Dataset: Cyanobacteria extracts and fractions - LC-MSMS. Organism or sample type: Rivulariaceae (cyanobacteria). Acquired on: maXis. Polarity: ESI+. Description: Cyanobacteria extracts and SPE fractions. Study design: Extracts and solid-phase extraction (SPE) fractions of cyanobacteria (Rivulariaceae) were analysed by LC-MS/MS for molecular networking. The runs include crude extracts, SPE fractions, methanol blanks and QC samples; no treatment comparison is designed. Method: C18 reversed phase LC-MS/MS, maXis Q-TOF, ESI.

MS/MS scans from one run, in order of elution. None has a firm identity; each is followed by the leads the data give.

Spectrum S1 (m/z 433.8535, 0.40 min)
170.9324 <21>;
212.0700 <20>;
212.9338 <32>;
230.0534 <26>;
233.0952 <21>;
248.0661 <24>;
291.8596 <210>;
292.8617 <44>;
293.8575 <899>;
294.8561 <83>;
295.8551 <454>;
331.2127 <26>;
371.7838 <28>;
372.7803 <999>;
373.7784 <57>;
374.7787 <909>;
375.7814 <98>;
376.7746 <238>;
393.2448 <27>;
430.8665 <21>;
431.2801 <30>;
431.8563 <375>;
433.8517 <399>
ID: Likely inorganic or metal-containing ion. (p = 0.80)

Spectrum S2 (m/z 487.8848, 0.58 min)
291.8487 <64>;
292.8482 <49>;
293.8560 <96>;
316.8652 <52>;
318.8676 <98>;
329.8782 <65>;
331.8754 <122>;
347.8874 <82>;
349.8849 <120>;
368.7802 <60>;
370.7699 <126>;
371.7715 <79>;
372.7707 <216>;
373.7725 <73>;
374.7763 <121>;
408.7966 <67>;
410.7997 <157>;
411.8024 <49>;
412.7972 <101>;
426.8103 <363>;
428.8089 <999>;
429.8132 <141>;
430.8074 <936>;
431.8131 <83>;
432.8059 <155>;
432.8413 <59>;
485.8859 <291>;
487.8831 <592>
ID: Likely inorganic or metal-containing ion. (p = 0.80)

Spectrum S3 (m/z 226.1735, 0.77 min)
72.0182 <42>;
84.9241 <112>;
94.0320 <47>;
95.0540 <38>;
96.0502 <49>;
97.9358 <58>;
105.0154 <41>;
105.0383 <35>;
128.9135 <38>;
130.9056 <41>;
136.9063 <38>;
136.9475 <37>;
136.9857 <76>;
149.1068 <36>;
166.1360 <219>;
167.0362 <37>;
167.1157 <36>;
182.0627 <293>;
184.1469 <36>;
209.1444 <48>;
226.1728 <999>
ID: Losses from the precursor: NH3 to 209.1444. No formula scored well. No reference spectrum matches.
